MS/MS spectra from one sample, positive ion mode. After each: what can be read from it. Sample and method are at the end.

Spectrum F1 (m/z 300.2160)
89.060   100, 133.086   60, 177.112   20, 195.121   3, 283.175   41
Tentative composition C16H30NO4+. The call may need more than this one scan. Elutes at 1.8 min.

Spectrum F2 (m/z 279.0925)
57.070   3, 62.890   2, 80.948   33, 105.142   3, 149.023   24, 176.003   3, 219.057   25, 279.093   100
Composition C18H16OP+; not identified further. Elutes at 1.8 min.

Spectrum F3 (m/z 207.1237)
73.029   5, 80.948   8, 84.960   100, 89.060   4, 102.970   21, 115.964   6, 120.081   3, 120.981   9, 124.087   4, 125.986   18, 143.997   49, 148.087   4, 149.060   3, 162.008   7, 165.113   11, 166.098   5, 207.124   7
Tentative composition C10H15N4O+. Another ion of the same compound would help confirm this. Some main peaks are unassigned, so the spectrum may be mixed. Elutes at 1.8 min.

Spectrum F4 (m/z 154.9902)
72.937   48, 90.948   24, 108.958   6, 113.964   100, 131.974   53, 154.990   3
Likely inorganic or metal-containing ion. Elutes at 1.8 min.

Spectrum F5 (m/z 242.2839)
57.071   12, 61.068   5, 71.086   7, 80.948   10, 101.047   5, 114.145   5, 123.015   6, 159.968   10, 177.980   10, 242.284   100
Composition C16H36N+; not identified further. Elutes at 1.8 min.

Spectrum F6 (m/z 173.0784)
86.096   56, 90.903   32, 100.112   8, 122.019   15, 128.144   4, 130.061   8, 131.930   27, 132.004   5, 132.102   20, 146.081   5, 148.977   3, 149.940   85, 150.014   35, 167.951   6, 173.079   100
Unknown. Elutes at 1.8 min.

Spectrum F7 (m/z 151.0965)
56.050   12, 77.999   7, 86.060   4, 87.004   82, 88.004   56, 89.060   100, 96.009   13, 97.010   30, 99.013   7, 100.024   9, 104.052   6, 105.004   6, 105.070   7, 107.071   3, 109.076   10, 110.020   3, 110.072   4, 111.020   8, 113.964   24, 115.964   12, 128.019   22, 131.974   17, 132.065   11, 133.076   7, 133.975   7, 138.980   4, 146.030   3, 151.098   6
Tentatively Triethylene glycol, OCCOCCOCCO or a related isomer (C6H14O4, [M+H]+). Some main peaks are unassigned, so the spectrum may be mixed. Elutes at 1.8 min.

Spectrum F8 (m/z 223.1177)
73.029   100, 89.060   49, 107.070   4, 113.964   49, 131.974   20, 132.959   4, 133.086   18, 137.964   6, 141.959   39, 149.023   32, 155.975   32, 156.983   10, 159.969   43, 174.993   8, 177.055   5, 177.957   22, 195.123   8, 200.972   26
Likely 2-[2-[2-(2-hydroxyethoxy)ethoxy]ethoxy]ethyl formate, O=COCCOCCOCCOCCO (C9H18O6, [M+H]+). Some main peaks are unassigned, so the spectrum may be mixed. Elutes at 1.8 min.

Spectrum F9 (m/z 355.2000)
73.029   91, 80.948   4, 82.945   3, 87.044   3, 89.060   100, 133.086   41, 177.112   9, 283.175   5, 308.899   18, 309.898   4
Small ions: 133.086 C6H13O3+, 89.060 C4H9O2+, 73.029 C3H5O2+. Commonly read as 133.086 (polyethylene glycol unit), 89.060 (polyethylene glycol unit), though other structures fit. Tentative formulas, best first: C17H33NaO4P+ 0.23. Elutes at 1.9 min.

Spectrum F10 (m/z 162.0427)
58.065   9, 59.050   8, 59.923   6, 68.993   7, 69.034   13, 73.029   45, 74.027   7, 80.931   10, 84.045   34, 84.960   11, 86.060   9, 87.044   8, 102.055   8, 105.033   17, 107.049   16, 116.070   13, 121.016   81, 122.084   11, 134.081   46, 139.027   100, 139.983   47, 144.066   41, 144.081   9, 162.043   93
Tentative composition C6H9KN3+. Another ion of the same compound would help confirm this. Elutes at 1.9 min.

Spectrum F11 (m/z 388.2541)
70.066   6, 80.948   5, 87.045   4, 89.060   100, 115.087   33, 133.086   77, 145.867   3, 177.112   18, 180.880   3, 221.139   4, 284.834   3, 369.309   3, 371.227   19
[M+NH4]+ of C16H34O9; probably Octaethylene glycol, OCCOCCOCCOCCOCCOCCOCCOCCO or a near isomer. Likely class: Organooxygen compounds. Elutes at 1.9 min.
Candidates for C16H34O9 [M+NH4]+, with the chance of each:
  Octaethylene glycol, OCCOCCOCCOCCOCCOCCOCCOCCO, p=0.44
  none of these, p=0.56
Fragment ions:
  m/z 87.045 C4H7O2+
  m/z 89.060 C4H9O2+
  m/z 133.086 C6H13O3+
  m/z 177.112 C8H17O4+
  m/z 371.227 C16H35O9+ (loss of NH3)

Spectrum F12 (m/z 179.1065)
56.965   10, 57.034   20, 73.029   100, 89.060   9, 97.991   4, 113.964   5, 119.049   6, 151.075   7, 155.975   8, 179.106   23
Ion C11H15O2+, likely [M+H]+ of C11H14O2; structure open. Elutes at 1.9 min.
Fragment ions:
  m/z 57.034 C3H5O+
  m/z 73.029 C3H5O2+
  m/z 119.049 C8H7O+ (loss of C3H8O)
  m/z 151.075 C9H11O2+ (loss of C2H4)
  m/z 179.106 C11H15O2+ (precursor)

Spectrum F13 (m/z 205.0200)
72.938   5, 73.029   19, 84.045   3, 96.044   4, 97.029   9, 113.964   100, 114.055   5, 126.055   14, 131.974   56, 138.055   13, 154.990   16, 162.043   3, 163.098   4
Reads as iron adduct ion (FeC4H13N4S+). Elutes at 1.9 min.

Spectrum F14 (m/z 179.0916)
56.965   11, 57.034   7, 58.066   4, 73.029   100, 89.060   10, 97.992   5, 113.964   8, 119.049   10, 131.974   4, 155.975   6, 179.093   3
Tentative composition C7H15O5+. Elutes at 1.9 min.
Candidates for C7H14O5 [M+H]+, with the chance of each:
  2-[2-(2-hydroxyethoxy)ethoxy]ethyl formate, O=COCCOCCOCCO, p=0.22
  none of these, p=0.78
Fragment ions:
  m/z 57.034 C3H5O+
  m/z 73.029 C3H5O2+
  m/z 89.060 C4H9O2+ (loss of C3H6O3)
  m/z 179.093 C7H15O5+ (precursor)

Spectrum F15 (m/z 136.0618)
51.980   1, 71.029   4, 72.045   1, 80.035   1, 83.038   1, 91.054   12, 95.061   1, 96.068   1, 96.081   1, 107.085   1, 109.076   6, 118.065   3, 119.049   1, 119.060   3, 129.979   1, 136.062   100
Tentative composition C5H6N5+. Elutes at 1.9 min.

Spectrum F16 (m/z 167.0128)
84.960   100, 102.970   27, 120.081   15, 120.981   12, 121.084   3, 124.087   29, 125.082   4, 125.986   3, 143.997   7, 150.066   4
Reads as calcium adduct ion (CaC5H7N2O2+). Elutes at 1.9 min.

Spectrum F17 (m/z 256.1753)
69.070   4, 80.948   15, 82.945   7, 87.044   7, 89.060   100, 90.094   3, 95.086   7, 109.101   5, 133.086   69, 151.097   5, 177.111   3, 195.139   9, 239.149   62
[M+NH4]+ of C10H22O6; probably pentaethylene glycol, OCCOCCOCCOCCOCCO or a near isomer. Elutes at 2.0 min.
Candidates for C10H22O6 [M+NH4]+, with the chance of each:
  pentaethylene glycol, OCCOCCOCCOCCOCCO, p=0.45
  none of these, p=0.55
Fragment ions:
  m/z 87.044 C4H7O2+
  m/z 89.060 C4H9O2+
  m/z 95.086 C7H11+
  m/z 109.101 C8H13+
  m/z 133.086 C6H13O3+
  m/z 151.097 C6H15O4+
  m/z 239.149 C10H23O6+ (loss of NH3)

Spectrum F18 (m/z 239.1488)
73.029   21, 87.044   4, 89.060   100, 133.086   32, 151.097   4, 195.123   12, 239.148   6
Likely pentaethylene glycol, OCCOCCOCCOCCOCCO (C10H22O6, [M+H]+). Likely class: Organooxygen compounds. Elutes at 2.0 min.
Candidates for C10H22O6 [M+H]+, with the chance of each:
  pentaethylene glycol, OCCOCCOCCOCCOCCO, p=0.88
  none of these, p=0.12
Fragment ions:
  m/z 73.029 C3H5O2+
  m/z 89.060 C4H9O2+ (piece *CCOCCO)
  m/z 133.086 C6H13O3+ (piece *CCOCCOCCO)
  m/z 195.123 C8H19O5+ (loss of C2H4O)
  m/z 239.148 C10H23O6+ (precursor)

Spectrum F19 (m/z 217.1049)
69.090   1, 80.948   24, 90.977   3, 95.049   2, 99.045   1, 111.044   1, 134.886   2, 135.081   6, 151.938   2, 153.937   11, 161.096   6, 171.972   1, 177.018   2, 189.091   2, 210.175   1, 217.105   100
Likely inorganic or metal-containing ion. Elutes at 2.0 min.

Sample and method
Instrument: Q Exactive
Run type: blank
Method: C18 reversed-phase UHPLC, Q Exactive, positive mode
Data set: EMP 500 Metabolomics
Tags: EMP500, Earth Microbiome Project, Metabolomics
